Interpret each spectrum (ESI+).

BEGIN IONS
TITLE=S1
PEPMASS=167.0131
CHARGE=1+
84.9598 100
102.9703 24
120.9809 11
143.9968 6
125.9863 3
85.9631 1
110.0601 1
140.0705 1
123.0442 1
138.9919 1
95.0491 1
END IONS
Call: Likely inorganic or metal-containing ion. (p = 0.80). RT 171 s.

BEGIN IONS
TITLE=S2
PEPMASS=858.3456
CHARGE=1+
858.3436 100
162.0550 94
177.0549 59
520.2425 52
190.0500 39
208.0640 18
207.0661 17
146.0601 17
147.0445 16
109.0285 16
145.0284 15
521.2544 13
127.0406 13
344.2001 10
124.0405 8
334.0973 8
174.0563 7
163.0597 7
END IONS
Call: Ion C43H53N3NaO14+, likely [M+Na]+ of C43H53N3O14; structure open. This ion alone may not settle the call. (p = 0.73). RT 172 s.
Peaks:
  858.3436 = precursor
  208.0640 = C13H8N2O+•
  207.0661 = C11H11O4+
  190.0500 = C10H8NO3+
  177.0549 = C10H9O3+
  162.0550 = C9H8NO2+
  147.0445 = C9H7O2+
  146.0601 = C9H8NO+
  145.0284 = C9H5O2+
  109.0285 = C6H5O2+

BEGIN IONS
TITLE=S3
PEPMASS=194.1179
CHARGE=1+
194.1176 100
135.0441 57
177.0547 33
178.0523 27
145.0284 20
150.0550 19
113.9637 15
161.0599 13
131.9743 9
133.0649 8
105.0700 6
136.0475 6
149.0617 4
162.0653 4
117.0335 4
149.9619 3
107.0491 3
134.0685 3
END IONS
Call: Best ion formula, uncertain: C11H16NO2+. RT 173 s.

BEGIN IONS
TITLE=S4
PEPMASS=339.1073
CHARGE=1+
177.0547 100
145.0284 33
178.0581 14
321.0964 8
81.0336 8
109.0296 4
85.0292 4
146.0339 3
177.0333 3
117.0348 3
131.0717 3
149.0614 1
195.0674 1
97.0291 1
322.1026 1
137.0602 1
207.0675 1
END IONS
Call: [M+H-H2O]+ of C16H20O9; a weak lead is HY-N2723, COc1cc(C=CC(=O)OCC2OC(O)C(O)C(O)C2O)ccc1O or something close to it. Likely class: Cinnamic acids and derivatives. (p = 0.51). RT 175 s.
Peaks:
  321.0964 = C16H17O7+ loss of H2O
  177.0547 = C10H9O3+
  145.0284 = C9H5O2+
  81.0336 = C5H5O+
Ranked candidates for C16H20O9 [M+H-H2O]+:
  HY-N2723, COc1cc(C=CC(=O)OCC2OC(O)C(O)C(O)C2O)ccc1O 0.19
  Feruloyl Hexoside, COc1cc(C=CC(=O)OC2OC(CO)C(O)C(O)C2O)ccc1O 0.14
  something else 0.67

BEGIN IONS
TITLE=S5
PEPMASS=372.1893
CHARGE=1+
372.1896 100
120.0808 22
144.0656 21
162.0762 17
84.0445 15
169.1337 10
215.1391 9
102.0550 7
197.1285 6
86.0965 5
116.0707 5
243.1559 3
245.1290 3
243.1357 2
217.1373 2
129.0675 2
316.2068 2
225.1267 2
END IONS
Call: By mass alone: 144.0656 C6H10NO3+, 120.0808 C8H10N+, 116.0707 C5H10NO2+, 102.0550 C4H8NO2+, 86.0965 C5H12N+, 84.0445 C4H6NO+. RT 175 s.

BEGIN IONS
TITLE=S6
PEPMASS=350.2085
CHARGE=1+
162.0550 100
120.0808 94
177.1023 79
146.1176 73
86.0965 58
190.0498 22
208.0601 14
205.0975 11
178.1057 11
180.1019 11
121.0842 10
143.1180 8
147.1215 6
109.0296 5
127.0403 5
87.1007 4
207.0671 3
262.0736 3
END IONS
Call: Ion C18H28N3O4+, likely [M+H]+ of C18H27N3O4; structure open. (p = 0.80). RT 177 s.
Peaks:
  208.0601 = C10H10NO4+
  205.0975 = C11H13N2O2+
  190.0498 = C10H8NO3+
  180.1019 = C10H14NO2+
  177.1023 = C10H13N2O+
  162.0550 = C9H8NO2+
  146.1176 = C7H16NO2+
  143.1180 = C7H15N2O+
  120.0808 = C8H10N+
  86.0965 = C5H12N+
Ranked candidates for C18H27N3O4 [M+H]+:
  COC(=O)C(CC(C)C)NC(=O)C(Cc1ccccc1)NC(=O)CN 0.25
  something else 0.75

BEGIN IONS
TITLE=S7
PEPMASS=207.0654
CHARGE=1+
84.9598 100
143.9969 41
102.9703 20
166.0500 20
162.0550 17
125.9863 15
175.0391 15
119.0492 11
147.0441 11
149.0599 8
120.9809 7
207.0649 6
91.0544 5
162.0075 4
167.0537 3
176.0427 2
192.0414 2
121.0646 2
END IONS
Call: Reads as calcium adduct ion (CaC5H15N2O4+). (p = 0.87). RT 177 s.

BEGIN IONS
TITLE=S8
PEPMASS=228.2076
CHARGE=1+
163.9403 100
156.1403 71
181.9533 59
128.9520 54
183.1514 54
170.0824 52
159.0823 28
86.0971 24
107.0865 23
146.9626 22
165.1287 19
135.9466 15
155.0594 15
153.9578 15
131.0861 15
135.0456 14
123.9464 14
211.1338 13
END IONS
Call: Best ion formula, uncertain: C12H26N3O+. This scan alone may not settle the call. RT 177 s.

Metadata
Source: Zea mays with Bacillus subtilis
Instrument: Q-Exactive
Study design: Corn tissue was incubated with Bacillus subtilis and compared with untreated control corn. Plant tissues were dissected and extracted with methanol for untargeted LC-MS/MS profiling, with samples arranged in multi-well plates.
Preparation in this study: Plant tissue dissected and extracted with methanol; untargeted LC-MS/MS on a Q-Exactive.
Material: corn plant tissue
Treatment: Bacillus subtilis inoculation
Extract: methanol
Title: Corn-Bacillus Interaction V
